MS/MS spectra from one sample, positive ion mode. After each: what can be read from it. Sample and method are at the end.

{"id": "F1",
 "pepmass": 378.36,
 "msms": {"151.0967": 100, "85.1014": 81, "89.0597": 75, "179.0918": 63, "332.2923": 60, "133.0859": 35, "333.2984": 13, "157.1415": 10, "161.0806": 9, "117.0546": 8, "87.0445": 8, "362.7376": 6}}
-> Fragments with one fitting formula: 151.0967 C6H15O4+, 133.0859 C6H13O3+, 117.0546 C5H9O3+, 89.0597 C4H9O2+, 87.0445 C4H7O2+, 85.1014 C6H13+. Often a marker: 133.0859 (polyethylene glycol unit), 89.0597 (polyethylene glycol unit); isomers are possible. No confident formula. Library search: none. Elutes at 669 s.

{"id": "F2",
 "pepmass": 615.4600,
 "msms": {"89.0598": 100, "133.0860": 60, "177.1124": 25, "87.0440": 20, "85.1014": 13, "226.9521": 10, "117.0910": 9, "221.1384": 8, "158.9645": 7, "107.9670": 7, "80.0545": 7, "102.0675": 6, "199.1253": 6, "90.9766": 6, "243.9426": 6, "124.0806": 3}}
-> Fragments with one fitting formula: 133.0860 C6H13O3+, 117.0910 C6H13O2+, 89.0598 C4H9O2+, 87.0440 C4H7O2+, 85.1014 C6H13+. Often a marker: 133.0860 (polyethylene glycol unit), 89.0598 (polyethylene glycol unit); isomers are possible. No confident formula. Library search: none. Elutes at 747 s.

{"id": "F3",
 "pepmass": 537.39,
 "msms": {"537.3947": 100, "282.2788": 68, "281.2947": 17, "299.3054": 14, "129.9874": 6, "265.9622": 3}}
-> No confident formula. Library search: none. Elutes at 733 s.

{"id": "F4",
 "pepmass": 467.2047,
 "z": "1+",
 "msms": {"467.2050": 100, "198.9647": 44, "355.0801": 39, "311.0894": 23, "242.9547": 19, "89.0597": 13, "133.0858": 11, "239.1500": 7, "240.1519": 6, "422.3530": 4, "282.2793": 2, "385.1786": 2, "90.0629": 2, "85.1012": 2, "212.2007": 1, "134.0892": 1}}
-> Fragments with one fitting formula: 133.0858 C6H13O3+, 89.0597 C4H9O2+. Often a marker: 133.0858 (polyethylene glycol unit), 89.0597 (polyethylene glycol unit); isomers are possible. No confident formula. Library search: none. Elutes at 675 s.

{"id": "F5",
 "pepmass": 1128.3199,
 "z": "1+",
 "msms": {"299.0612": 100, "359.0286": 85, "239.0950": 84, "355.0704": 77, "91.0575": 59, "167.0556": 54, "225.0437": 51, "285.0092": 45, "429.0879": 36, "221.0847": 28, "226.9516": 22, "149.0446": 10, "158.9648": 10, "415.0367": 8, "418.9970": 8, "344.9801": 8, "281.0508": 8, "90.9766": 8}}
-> Reads as siloxane background ion. Confidence 0.95. Elutes at 771 s.

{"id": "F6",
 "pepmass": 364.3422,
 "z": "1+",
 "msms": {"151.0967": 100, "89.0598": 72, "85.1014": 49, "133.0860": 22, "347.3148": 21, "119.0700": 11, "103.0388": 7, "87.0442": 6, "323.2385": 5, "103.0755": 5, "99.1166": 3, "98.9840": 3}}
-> Fragments with one fitting formula: 151.0967 C6H15O4+, 133.0860 C6H13O3+, 119.0700 C5H11O3+, 103.0388 C4H7O3+, 89.0598 C4H9O2+, 87.0442 C4H7O2+, 85.1014 C6H13+. Often a marker: 133.0860 (polyethylene glycol unit), 89.0598 (polyethylene glycol unit); isomers are possible. No confident formula. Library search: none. Elutes at 662 s.

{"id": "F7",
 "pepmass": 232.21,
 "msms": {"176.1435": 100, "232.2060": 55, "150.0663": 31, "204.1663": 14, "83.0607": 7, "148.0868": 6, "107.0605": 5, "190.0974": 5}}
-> No confident formula. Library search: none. Elutes at 658 s.

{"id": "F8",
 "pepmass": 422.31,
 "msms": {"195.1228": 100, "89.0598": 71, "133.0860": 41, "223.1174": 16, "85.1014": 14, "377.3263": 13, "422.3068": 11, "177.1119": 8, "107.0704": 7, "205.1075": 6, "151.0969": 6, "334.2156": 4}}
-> Fragments with one fitting formula: 133.0860 C6H13O3+, 107.0704 C4H11O3+, 89.0598 C4H9O2+, 85.1014 C6H13+. Often a marker: 133.0860 (polyethylene glycol unit), 89.0598 (polyethylene glycol unit); isomers are possible. No confident formula. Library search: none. Elutes at 678 s.

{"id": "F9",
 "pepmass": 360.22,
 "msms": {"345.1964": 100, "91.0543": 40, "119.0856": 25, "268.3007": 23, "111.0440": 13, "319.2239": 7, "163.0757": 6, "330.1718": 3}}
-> Fragments with one fitting formula: 119.0856 C9H11+, 111.0440 C6H7O2+, 91.0543 C7H7+. Often a marker: 91.0543 (benzyl or tropylium); isomers are possible. No confident formula. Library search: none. Elutes at 638 s.

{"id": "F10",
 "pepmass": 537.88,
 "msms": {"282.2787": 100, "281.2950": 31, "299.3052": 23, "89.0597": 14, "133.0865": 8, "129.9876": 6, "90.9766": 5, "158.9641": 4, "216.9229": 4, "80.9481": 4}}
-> Fragments with one fitting formula: 133.0865 C6H13O3+, 89.0597 C4H9O2+. No confident formula. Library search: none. Elutes at 703 s.

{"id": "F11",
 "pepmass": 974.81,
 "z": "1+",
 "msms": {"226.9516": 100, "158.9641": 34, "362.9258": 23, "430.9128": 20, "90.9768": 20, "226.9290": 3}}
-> Probably not a sample metabolite as such: salt cluster ion, C14H10O24F6Na13+. Confidence 0.88. Elutes at 764 s.

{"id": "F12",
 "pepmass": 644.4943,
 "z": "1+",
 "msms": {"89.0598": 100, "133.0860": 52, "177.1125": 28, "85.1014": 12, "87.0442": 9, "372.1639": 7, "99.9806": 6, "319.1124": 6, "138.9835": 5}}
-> Fragments with one fitting formula: 133.0860 C6H13O3+, 89.0598 C4H9O2+, 87.0442 C4H7O2+, 85.1014 C6H13+. Often a marker: 133.0860 (polyethylene glycol unit), 89.0598 (polyethylene glycol unit); isomers are possible. No confident formula. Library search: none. Elutes at 650 s.

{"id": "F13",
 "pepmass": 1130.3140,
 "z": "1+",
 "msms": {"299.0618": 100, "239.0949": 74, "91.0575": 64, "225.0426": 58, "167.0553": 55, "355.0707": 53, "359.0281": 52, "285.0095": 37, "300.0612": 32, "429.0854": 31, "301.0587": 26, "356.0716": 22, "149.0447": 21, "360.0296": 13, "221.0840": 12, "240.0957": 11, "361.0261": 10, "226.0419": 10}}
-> Reads as siloxane background ion. Confidence 0.95. Elutes at 724 s.

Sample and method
Source given for the study: environmental samples
Mass spectrometer: Q Exactive
Material: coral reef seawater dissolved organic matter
Setting: coral reef
Extract: PPL solid phase extraction
Study: Coral Reef DOM - HRAMP
